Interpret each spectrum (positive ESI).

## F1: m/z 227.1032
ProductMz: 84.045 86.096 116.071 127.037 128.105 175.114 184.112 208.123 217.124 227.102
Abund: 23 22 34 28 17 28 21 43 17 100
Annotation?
Tentative composition C10H15N2O4+. A better scan would help confirm this. Eluted at 1.4 min.

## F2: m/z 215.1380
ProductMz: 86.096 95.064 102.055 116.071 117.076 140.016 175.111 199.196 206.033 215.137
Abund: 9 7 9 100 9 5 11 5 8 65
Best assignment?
Low-mass fragments fit 116.071 C5H10NO2+, 102.055 C4H8NO2+, 86.096 C5H12N+. No confident formula. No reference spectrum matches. Eluted at 1.4 min.

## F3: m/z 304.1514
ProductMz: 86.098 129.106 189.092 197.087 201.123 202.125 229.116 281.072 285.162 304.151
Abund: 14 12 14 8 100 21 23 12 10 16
label: - - - - [C9H17N2O3+ (C3H5NO3 lost)] - - - - [precursor]
Annotation?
Tentative composition C12H22N3O6+. A better scan would help confirm this. Confidence 0.80. Eluted at 1.4 min.
Ranked candidates for C12H21N3O6 [M+H]+: gamma-Glu-Val-Gly, CC(C)C(NC(=O)CCC(N)C(=O)O)C(=O)NCC(=O)O, p=10%; Asp-Ile-Gly, CCC(C)C(NC(=O)C(N)CC(=O)O)C(=O)NCC(=O)O, p=6%; Asp-Leu-Gly, CC(C)CC(NC(=O)C(N)CC(=O)O)C(=O)NCC(=O)O, p=4%; Glu-Val-Gly, CC(C)C(NC(=O)C(N)CCC(=O)O)C(=O)NCC(=O)O, p=3%; something else, p=77%

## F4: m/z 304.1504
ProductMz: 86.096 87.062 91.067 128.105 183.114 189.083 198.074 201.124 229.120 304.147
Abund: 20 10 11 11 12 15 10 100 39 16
label: [C5H12N+] - - - - - - [C9H17N2O3+ (C3H5NO3 lost)] - [precursor]
Identity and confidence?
Tentative composition C12H22N3O6+. Confidence 0.81. Eluted at 1.4 min.
Ranked candidates for C12H21N3O6 [M+H]+: gamma-Glu-Val-Gly, CC(C)C(NC(=O)CCC(N)C(=O)O)C(=O)NCC(=O)O, p=14%; Asp-Ile-Gly, CCC(C)C(NC(=O)C(N)CC(=O)O)C(=O)NCC(=O)O, p=9%; Asp-Leu-Gly, CC(C)CC(NC(=O)C(N)CC(=O)O)C(=O)NCC(=O)O, p=6%; Glu-Val-Gly, CC(C)C(NC(=O)C(N)CCC(=O)O)C(=O)NCC(=O)O, p=5%; something else, p=66%

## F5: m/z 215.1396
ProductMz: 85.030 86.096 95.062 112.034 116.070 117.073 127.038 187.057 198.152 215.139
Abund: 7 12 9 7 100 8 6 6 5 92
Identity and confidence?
Tentative composition C10H19N2O3+. A better scan would help confirm this. Eluted at 1.4 min.

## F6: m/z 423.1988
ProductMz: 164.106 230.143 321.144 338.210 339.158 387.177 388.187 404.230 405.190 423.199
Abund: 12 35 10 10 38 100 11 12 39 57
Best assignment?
Tentative composition C20H32NaO8+. Eluted at 1.4 min.

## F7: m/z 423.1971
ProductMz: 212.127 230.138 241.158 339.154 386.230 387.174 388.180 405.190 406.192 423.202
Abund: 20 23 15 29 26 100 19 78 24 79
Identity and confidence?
No confident formula. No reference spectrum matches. Eluted at 1.4 min.

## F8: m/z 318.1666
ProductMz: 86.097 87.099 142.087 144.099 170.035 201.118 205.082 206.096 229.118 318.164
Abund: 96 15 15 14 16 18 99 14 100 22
label: [C5H12N+] - [C7H12NO2+ (C6H12N2O4 lost)] - - - [C7H13N2O5+ (C6H11NO lost)] - [C10H17N2O4+ (C3H7NO2 lost)] [precursor]
What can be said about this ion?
Tentative composition C13H24N3O6+. Confidence 0.57. Eluted at 1.4 min.
Ranked candidates for C13H23N3O6 [M+H]+: Leu-Asp-Ala, CC(C)CC(N)C(=O)NC(CC(=O)O)C(=O)NC(C)C(=O)O, p=20%; Ile-Asp-Ala, CCC(C)C(N)C(=O)NC(CC(=O)O)C(=O)NC(C)C(=O)O, p=8%; COC(=O)CNC(=O)C(CC(=O)O)NC(=O)C(N)CC(C)C (in silico), p=3%; something else, p=69%

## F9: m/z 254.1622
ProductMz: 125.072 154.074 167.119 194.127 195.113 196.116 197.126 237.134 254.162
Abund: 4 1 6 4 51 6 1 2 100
label: - - [C9H15N2O+ (C2H5N3O lost)] - [C10H15N2O2+ (CH5N3 lost)] - - - [precursor]
What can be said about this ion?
[M+H]+ of C11H19N5O2; a weak lead is Verpacamide A, NC(N)=NCCCC1NC(=O)C2CCCN2C1=O or something close to it. Class: Carboxylic acids and derivatives. Confidence 0.59. Eluted at 1.5 min.
Ranked candidates for C11H19N5O2 [M+H]+: Verpacamide A, NC(N)=NCCCC1NC(=O)C2CCCN2C1=O, p=59%; something else, p=41%

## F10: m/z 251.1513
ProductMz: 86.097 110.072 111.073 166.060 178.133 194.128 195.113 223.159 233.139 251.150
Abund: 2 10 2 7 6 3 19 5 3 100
label: [C5H12N+ (C7H7N3O2 lost)] [C5H8N3+ (C7H11NO2 lost)] - - - - [C10H15N2O2+ (C2H4N2 lost)] - [C12H17N4O+ (H2O lost)] [precursor]
What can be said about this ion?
Tentative composition C12H19N4O2+. A better scan would help confirm this. Confidence 0.69. Eluted at 1.5 min.
Ranked candidates for C12H18N4O2 [M+H]+: Cyclo(histidyl-leucyl), CC(C)CC1NC(=O)C(Cc2cnc[nH]2)NC1=O, p=27%; something else, p=73%

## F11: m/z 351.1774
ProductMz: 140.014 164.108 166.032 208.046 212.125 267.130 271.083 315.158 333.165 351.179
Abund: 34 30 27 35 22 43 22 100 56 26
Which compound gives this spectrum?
Losses from the precursor: 2 H2O to 315.158. No confident formula. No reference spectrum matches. Eluted at 1.5 min.

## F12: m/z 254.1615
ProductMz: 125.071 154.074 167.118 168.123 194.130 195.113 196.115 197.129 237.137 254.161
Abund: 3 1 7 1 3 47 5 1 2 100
label: [C6H9N2O+ (C5H11N3O lost)] - [C9H15N2O+ (C2H5N3O lost)] - [C10H16N3O+ (CH4N2O lost)] [C10H15N2O2+ (CH5N3 lost)] - - - [precursor]
Identity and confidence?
[M+H]+ of C11H19N5O2; a weak lead is Verpacamide A, NC(N)=NCCCC1NC(=O)C2CCCN2C1=O or something close to it. Class: Carboxylic acids and derivatives. Confidence 0.59. Eluted at 1.5 min.
Ranked candidates for C11H19N5O2 [M+H]+: Verpacamide A, NC(N)=NCCCC1NC(=O)C2CCCN2C1=O, p=59%; something else, p=41%

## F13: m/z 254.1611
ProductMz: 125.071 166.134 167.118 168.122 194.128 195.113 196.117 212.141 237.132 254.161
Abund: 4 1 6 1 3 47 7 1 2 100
label: [C6H9N2O+ (C5H11N3O lost)] - [C9H15N2O+ (C2H5N3O lost)] - - [C10H15N2O2+ (CH5N3 lost)] - - - [precursor]
Best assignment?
[M+H]+ of C11H19N5O2; a weak lead is Verpacamide A, NC(N)=NCCCC1NC(=O)C2CCCN2C1=O or something close to it. Class: Carboxylic acids and derivatives. Confidence 0.59. Eluted at 1.5 min.
Ranked candidates for C11H19N5O2 [M+H]+: Verpacamide A, NC(N)=NCCCC1NC(=O)C2CCCN2C1=O, p=59%; something else, p=41%

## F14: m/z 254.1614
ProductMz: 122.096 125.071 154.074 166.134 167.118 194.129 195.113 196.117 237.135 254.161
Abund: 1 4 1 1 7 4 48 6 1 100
label: - [C6H9N2O+ (C5H11N3O lost)] - - [C9H15N2O+ (C2H5N3O lost)] [C10H16N3O+ (CH4N2O lost)] [C10H15N2O2+ (CH5N3 lost)] - - [precursor]
Identity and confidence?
[M+H]+ of C11H19N5O2; a weak lead is Verpacamide A, NC(N)=NCCCC1NC(=O)C2CCCN2C1=O or something close to it. Class: Carboxylic acids and derivatives. Confidence 0.59. Eluted at 1.5 min.
Ranked candidates for C11H19N5O2 [M+H]+: Verpacamide A, NC(N)=NCCCC1NC(=O)C2CCCN2C1=O, p=59%; something else, p=41%

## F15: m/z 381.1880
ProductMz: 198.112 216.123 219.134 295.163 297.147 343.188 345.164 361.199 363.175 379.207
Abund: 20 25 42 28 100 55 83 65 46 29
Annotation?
Tentative composition C15H29N2O9+. A better scan would help confirm this. Eluted at 1.5 min.

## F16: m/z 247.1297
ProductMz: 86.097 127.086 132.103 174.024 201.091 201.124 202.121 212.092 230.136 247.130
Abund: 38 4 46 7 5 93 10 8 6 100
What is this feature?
Losses from the precursor: CH2O2 to 201.124. Low-mass fragments fit 132.103 C6H14NO2+, 86.097 C5H12N+. Commonly read as 86.097 (leucine or isoleucine immonium), though other structures fit. Formula candidates: C10H19N2O5+ (56% of fragment height). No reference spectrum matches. Eluted at 1.5 min.

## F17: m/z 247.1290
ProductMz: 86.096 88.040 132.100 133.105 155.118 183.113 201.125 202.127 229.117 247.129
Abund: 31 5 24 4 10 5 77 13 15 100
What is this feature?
Composition C10H19N2O5+; not identified further. A better scan would help confirm this. Eluted at 1.5 min.

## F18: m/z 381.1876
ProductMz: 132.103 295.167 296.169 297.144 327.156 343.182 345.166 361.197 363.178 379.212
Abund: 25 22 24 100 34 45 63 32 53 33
label: [C6H14NO2+] - - [C14H21N2O5+ (CH8O4 lost)] [C15H23N2O6+ (3 H2O lost)] - [C15H25N2O7+ (2 H2O lost)] - [C15H27N2O8+ (H2O lost)] -
Identity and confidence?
Ion C15H29N2O9+, likely [M+H]+ of C15H28N2O9; structure open. Class: Carboxylic acids and derivatives. A better scan would help confirm this. Confidence 0.89. Eluted at 1.5 min.

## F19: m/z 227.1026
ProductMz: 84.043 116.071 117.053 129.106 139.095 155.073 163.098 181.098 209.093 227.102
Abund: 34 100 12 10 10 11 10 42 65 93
label: - [C5H10NO2+ (C5H5NO2 lost)] - - - - - [C9H13N2O2+ (CH2O2 lost)] [C10H13N2O3+ (H2O lost)] [precursor]
What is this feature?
[M+H]+ of C10H14N2O4; a weak lead is Cyclo(Pro-Glu), O=C(O)CCC1NC(=O)C2CCCN2C1=O or something close to it. Class: Carboxylic acids and derivatives. A better scan would help confirm this. Confidence 0.58. Eluted at 1.6 min.
Ranked candidates for C10H14N2O4 [M+H]+: Cyclo(Pro-Glu), O=C(O)CCC1NC(=O)C2CCCN2C1=O, p=58%; PyroGlu-Pro, O=C1CCC(C(=O)N2CCCC2C(=O)O)N1, p=3%; something else, p=39%

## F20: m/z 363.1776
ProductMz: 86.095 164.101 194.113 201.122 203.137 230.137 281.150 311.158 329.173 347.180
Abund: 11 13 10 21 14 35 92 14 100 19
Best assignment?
No confident formula. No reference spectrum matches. Eluted at 1.6 min.

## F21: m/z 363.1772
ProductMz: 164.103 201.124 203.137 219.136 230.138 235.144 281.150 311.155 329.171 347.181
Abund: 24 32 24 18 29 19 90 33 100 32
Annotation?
Tentative composition C15H27N2O8+. This ion alone may not settle the call. Eluted at 1.6 min.

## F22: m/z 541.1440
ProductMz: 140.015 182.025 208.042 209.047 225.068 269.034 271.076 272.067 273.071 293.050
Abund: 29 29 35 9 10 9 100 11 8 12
label: - - [C8H8N4OS+•] - - - [C19H11O2+] [C13H10N3O4+] - [C15H9N4OS+]
What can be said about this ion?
Tentative composition C22H29N4O8S2+. A better scan would help confirm this. Confidence 0.88. Eluted at 1.7 min.

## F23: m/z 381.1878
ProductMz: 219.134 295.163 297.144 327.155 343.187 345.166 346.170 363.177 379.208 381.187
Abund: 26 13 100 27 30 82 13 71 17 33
label: [C9H19N2O4+ (C6H10O5 lost)] - - [C15H23N2O6+ (3 H2O lost)] - [C15H25N2O7+ (2 H2O lost)] - [C15H27N2O8+ (H2O lost)] - [precursor]
Annotation?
Ion C15H29N2O9+, likely [M+H]+ of C15H28N2O9; structure open. Class: Carboxylic acids and derivatives. A better scan would help confirm this. Confidence 0.92. Eluted at 1.7 min.

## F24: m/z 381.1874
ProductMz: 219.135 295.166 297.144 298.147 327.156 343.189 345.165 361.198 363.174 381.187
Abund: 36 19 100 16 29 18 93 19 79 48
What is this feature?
Ion C15H29N2O9+, likely [M+H]+ of C15H28N2O9; structure open. Eluted at 1.7 min.

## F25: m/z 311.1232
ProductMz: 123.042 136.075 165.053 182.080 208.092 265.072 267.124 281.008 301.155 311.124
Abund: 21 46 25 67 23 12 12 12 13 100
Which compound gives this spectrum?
Tentative composition C14H19N2O6+. Eluted at 1.7 min.

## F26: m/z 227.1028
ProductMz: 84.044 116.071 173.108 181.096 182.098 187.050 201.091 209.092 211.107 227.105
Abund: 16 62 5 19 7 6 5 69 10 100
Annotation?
Losses from the precursor: H2O to 209.092. Formula candidates: C10H15N2O4+ (45% of fragment height). Top candidate: [M+H]+ of C10H14N2O4. Under C10H15N2O4+: fragment formulas: 209.092 C10H13N2O3+, 116.071 C5H10NO2+, 84.044 C4H6NO+. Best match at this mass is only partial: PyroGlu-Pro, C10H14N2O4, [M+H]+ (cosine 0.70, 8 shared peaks). Eluted at 1.7 min.

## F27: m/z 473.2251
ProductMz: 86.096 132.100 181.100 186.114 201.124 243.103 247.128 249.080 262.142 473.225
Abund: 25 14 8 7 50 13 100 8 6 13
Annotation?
Low-mass fragments fit 86.096 C5H12N+. Commonly read as 86.096 (leucine or isoleucine immonium), though other structures fit. No confident formula. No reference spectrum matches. Eluted at 1.7 min.

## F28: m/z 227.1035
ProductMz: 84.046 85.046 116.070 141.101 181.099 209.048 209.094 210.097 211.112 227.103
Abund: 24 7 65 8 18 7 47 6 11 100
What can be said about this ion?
Tentative composition C10H15N2O4+. A better scan would help confirm this. Eluted at 1.8 min.

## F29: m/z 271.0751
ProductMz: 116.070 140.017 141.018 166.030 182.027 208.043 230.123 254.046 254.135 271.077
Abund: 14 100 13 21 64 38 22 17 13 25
label: [C5H10NO2+ (C6H5NO2S lost)] [C6H6NOS+ (C5H9NO3 lost)] - - [C8H8NO2S+ (C3H7NO2 lost)] [C10H10NO2S+ (CH5NO2 lost)] - - - [precursor]
Best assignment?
Ion C11H15N2O4S+, likely [M+H]+ of C11H14N2O4S; structure open. Confidence 0.83. Eluted at 1.8 min.
Ranked candidates for C11H14N2O4S [M+H]+: 3-(Cystein-S-yl)paracetamol, CC(=O)Nc1ccc(O)c(SCC(N)C(=O)O)c1, p=28%; CC(=O)Nc1ccc(SCC(N)C(=O)O)cc1O (in silico), p=8%; something else, p=64%

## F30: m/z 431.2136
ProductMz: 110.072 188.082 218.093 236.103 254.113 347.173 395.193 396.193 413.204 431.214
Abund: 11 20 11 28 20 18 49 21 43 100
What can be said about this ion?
Losses from the precursor: H2O to 413.204, 2 H2O to 395.193. Low-mass fragments fit 110.072 C5H8N3+. Commonly read as 110.072 (histidine immonium), though other structures fit. Formula candidates: C18H31N4O8+ (62% of fragment height). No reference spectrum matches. Eluted at 1.8 min.

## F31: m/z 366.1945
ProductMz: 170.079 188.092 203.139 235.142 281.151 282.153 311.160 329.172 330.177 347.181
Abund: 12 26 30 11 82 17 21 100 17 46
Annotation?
No confident formula. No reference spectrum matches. Eluted at 1.8 min.

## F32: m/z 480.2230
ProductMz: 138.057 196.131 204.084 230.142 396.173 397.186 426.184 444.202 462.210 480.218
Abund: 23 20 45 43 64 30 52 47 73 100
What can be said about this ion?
Losses from the precursor: 2 H2O to 444.202. No confident formula. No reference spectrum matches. Eluted at 1.8 min.

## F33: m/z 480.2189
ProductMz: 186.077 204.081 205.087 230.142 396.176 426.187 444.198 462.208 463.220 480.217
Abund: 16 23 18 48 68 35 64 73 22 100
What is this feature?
Losses from the precursor: H2O to 462.208, 2 H2O to 444.198, 3 H2O to 426.187. No confident formula. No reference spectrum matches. Eluted at 1.8 min.

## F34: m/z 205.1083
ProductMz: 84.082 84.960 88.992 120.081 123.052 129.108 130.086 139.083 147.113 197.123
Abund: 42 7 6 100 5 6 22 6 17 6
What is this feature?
Low-mass fragments fit 130.086 C6H12NO2+, 120.081 C8H10N+. Commonly read as 120.081 (phenylalanine immonium), though other structures fit. No confident formula. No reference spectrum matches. Eluted at 1.9 min.

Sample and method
Organism: Homo sapiens
MS platform: maXis impact HD
Method: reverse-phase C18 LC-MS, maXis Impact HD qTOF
Extract: 90% ethanol-water
Material: stool (fecal swab)
Data set: American Gut Phase 1 - Metabolomics
